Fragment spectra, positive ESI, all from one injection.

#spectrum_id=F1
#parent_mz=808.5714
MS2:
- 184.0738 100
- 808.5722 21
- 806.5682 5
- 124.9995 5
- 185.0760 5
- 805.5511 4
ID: [M+H]+ of C42H82NO11P; a weak lead is CCCCCCCCCCCCCCCC(=O)OCC(COP(=O)([O-])OCC[N+](C)(C)C)OC(=O)CCCCCCCC1OOC(CCCCCCCC)O1 or something close to it. Elutes at 559 s.
Annotated peaks: 124.9995 C2H6O4P+; 184.0738 C5H15NO4P+

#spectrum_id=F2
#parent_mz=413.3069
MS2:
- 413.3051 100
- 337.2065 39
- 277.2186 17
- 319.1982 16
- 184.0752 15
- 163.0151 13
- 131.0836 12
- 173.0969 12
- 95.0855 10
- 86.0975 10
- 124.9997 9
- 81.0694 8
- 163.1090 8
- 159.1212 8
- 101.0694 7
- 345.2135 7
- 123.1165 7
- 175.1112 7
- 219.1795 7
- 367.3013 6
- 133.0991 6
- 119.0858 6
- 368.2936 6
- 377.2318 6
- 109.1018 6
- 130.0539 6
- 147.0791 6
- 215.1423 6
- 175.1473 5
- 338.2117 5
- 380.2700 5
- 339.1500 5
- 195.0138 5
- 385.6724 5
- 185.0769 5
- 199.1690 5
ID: Precursor loses CH2O2 to 367.3013. Small ions: 123.1165 C9H15+, 119.0858 C9H11+, 109.1018 C8H13+, 95.0855 C7H11+, 81.0694 C6H9+. No formula scored well. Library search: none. Elutes at 559 s.

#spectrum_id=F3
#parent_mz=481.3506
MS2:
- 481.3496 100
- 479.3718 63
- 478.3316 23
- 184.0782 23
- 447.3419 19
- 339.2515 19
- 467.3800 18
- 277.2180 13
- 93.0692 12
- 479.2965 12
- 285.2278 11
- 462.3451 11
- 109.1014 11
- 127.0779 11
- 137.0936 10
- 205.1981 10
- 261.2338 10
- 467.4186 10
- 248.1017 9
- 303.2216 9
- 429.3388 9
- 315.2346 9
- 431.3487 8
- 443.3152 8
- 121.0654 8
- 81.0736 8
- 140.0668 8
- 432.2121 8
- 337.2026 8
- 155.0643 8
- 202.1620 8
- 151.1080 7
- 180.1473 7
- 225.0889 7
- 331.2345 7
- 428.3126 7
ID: Small ions: 121.0654 C8H9O+, 109.1014 C8H13+, 93.0692 C7H9+. No formula scored well. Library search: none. Elutes at 560 s.

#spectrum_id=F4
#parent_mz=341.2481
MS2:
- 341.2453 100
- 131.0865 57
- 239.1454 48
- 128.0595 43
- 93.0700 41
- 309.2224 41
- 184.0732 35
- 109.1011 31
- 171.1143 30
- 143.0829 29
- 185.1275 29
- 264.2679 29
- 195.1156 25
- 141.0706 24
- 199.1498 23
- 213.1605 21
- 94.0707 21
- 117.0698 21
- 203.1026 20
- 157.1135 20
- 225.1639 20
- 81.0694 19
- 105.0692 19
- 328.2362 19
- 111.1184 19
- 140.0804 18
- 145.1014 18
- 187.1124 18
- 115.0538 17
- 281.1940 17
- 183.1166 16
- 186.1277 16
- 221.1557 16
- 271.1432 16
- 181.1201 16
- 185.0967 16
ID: Precursor loses CH4O to 309.2224. Small ions: 145.1014 C11H13+, 141.0706 C11H9+, 131.0865 C10H11+, 117.0698 C9H9+, 115.0538 C9H7+, 109.1011 C8H13+, 105.0692 C8H9+, 93.0700 C7H9+, 81.0694 C6H9+. No formula scored well. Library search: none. Elutes at 560 s.

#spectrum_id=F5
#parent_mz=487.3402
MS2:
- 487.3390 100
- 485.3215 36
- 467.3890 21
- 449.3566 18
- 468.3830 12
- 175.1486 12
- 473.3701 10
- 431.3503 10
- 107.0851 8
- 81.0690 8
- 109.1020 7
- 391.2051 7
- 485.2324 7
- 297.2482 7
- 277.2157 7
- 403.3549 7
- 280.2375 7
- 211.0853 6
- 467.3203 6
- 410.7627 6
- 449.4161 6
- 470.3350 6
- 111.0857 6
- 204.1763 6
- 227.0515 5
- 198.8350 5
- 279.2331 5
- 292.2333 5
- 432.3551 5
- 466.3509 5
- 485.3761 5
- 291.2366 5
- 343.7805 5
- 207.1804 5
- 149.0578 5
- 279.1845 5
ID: Ion formula probably C30H47O5+. A better scan would help confirm this. Elutes at 560 s.

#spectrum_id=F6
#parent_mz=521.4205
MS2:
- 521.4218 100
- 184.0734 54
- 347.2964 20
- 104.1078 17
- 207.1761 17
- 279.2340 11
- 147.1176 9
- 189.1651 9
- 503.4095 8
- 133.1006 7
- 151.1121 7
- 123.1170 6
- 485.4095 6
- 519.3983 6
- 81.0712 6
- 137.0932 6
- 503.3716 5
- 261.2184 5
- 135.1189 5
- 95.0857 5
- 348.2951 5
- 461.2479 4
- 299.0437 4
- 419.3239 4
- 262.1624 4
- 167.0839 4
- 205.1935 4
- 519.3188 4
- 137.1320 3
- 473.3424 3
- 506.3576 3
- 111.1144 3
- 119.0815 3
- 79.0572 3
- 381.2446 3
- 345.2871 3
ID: Precursor loses H2O to 503.4095. Small ions: 151.1121 C10H15O+, 147.1176 C11H15+, 137.1320 C10H17+, 133.1006 C10H13+, 123.1170 C9H15+, 119.0815 C4H11N2O2+, 104.1078 C5H14NO+, 95.0857 C7H11+. Commonly read as 104.1078 (choline), though other structures fit. No formula scored well. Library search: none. Elutes at 560 s.

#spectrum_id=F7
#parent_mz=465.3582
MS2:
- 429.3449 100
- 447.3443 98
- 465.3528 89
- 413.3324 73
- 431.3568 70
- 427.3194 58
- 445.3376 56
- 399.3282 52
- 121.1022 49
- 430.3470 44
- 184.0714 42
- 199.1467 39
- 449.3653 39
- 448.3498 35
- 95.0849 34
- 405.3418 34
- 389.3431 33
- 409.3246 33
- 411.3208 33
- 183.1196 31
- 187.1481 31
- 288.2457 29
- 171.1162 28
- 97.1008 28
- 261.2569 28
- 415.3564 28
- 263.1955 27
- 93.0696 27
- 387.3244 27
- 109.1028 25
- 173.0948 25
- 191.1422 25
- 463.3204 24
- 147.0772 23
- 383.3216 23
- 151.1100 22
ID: Small ions: 171.1162 C13H15+, 121.1022 C9H13+, 97.1008 C7H13+, 95.0849 C7H11+, 93.0696 C7H9+. No formula scored well. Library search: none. Elutes at 561 s.

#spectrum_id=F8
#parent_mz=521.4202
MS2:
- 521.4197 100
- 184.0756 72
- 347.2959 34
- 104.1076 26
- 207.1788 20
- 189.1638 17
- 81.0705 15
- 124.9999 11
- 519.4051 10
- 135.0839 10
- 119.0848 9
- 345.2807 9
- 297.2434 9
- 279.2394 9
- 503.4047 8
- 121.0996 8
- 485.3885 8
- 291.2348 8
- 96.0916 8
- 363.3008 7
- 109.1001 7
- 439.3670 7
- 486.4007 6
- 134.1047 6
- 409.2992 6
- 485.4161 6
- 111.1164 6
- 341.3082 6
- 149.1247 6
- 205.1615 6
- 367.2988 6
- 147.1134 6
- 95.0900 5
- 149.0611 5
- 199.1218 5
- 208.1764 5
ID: Small ions: 119.0848 C9H11+, 111.1164 C8H15+, 104.1076 C5H14NO+, 81.0705 C6H9+. Commonly read as 104.1076 (choline), though other structures fit. No formula scored well. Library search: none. Elutes at 562 s.

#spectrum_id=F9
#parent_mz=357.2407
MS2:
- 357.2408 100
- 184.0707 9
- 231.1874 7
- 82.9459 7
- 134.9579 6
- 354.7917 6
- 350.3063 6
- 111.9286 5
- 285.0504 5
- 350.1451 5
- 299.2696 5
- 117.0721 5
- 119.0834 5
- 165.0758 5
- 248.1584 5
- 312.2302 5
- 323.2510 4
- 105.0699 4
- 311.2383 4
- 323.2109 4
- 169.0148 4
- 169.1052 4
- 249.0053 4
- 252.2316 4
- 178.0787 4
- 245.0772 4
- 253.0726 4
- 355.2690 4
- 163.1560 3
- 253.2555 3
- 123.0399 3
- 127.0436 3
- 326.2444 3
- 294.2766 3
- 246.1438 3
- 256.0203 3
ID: Small ions: 163.1560 C6H19N4O+, 105.0699 C8H9+. No formula scored well. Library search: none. Elutes at 562 s.

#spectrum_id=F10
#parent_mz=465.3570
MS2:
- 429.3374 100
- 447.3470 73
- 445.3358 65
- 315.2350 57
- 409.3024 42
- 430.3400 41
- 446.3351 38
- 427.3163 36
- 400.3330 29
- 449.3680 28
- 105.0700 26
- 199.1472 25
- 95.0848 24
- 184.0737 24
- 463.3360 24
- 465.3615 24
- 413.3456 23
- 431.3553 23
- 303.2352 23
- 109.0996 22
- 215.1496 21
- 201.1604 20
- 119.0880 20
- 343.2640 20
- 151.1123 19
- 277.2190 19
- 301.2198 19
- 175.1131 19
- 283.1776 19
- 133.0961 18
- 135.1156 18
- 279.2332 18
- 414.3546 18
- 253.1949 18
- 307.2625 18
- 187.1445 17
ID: The ion is C28H49O5+. Elutes at 562 s.

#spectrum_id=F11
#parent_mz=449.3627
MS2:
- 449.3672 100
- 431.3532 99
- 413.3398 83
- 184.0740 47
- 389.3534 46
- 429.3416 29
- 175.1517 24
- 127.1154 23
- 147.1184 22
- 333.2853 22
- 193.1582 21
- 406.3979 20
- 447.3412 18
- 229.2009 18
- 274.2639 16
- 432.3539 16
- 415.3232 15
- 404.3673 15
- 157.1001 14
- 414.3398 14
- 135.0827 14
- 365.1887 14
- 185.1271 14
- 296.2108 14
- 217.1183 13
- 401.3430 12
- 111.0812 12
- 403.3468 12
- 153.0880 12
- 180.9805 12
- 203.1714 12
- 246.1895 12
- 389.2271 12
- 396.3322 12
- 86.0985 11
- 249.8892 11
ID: Precursor loses H2O to 431.3532. Small ions: 111.0812 C7H11O+. No formula scored well. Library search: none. Elutes at 562 s.

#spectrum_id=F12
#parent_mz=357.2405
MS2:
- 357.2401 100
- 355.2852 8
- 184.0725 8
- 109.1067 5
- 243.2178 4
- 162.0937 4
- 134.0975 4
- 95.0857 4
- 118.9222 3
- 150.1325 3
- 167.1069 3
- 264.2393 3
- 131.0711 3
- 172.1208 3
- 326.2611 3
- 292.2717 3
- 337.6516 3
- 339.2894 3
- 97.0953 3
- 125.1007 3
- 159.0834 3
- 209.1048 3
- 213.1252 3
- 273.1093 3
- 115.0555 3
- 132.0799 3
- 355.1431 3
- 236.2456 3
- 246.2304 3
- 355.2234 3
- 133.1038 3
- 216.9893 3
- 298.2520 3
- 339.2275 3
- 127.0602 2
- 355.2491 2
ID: Small ions: 131.0711 C6H11O3+, 95.0857 C7H11+. No formula scored well. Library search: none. Elutes at 563 s.

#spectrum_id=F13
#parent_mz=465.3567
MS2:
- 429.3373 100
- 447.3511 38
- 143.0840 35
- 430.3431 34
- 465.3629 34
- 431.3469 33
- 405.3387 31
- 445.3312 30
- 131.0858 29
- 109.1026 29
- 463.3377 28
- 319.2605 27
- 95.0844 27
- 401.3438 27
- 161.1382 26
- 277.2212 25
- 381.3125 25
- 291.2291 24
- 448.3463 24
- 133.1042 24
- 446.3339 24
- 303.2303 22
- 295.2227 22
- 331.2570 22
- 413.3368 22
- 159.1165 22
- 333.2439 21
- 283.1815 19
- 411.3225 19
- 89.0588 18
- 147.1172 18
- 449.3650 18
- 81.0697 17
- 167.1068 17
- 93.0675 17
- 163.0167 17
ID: The ion is C28H49O5+. Elutes at 563 s.

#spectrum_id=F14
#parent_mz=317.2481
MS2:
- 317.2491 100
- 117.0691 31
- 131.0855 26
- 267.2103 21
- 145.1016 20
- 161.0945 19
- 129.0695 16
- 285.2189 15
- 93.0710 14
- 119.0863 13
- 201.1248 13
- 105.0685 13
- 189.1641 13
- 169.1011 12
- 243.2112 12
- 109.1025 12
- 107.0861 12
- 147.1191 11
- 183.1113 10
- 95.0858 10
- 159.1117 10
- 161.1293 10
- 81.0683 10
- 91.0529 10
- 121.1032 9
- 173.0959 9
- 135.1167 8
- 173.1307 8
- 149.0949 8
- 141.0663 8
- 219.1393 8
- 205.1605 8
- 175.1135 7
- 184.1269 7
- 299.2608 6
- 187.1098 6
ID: The ion is C21H33O2+. Elutes at 564 s.

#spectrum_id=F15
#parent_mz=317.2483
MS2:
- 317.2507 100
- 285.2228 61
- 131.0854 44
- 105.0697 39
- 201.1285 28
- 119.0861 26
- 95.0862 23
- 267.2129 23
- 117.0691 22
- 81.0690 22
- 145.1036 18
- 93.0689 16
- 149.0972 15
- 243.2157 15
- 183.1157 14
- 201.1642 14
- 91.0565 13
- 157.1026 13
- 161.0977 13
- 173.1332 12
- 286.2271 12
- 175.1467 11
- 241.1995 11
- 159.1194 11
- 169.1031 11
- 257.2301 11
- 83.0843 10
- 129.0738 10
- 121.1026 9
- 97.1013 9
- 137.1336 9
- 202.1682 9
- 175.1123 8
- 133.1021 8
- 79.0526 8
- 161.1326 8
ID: Precursor loses CH4O to 285.2228. Candidate ion formulas, none certain: C21H33O2+ (score 0.74, explains 57%). Top candidate: [M+H]+ of C21H32O2. Under C21H33O2+: main product ions: 285.2228 C20H29O+, 201.1642 C15H21+, 201.1285 C14H17O+, 175.1123 C12H15O+, 173.1332 C13H17+, 161.1326 C12H17+, 149.0972 C10H13O+, 137.1336 C10H17+, 133.1021 C10H13+, 131.0854 C10H11+, 119.0861 C9H11+, 117.0691 C9H9+, 105.0697 C8H9+, 97.1013 C7H13+, 95.0862 C7H11+, 81.0690 C6H9+. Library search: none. Elutes at 565 s.

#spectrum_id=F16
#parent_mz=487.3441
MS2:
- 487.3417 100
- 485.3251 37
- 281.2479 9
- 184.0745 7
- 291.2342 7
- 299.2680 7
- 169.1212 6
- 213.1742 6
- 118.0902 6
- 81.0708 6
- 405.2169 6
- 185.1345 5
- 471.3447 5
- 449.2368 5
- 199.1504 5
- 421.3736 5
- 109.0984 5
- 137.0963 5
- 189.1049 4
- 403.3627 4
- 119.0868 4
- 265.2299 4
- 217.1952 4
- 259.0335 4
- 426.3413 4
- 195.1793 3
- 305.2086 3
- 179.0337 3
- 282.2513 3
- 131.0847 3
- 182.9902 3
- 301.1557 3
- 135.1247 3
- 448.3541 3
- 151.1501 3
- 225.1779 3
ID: Ion formula probably C30H47O5+. A better scan would help confirm this. Elutes at 565 s.

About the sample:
Sample origin: Homo sapiens
Acquired on: maXis 4G
Preparation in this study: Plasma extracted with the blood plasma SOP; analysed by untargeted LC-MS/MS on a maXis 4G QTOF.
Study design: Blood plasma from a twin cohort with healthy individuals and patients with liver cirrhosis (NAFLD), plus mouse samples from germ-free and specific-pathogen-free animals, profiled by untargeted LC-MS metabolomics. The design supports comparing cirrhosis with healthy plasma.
Clinical group: healthy
Material: blood plasma
Project: Nobel twin study blood plasma
Tags: blood, serum, twins, NAFLD, Cirrhosis
